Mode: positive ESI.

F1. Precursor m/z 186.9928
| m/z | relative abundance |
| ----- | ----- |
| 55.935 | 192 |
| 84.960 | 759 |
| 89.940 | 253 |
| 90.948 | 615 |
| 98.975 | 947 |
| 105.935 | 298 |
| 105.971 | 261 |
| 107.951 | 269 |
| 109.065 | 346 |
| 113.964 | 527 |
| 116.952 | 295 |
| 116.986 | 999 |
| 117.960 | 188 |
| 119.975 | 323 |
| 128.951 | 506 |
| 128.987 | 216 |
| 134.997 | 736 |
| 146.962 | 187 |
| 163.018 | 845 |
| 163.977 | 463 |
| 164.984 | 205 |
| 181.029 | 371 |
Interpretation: Likely inorganic or metal-containing ion. Retention time: 4 s.

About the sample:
MS platform: Q Exactive
Sample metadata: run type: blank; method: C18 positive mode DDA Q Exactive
Project: Maternal Infant Mouse Antibiotics
MassIVE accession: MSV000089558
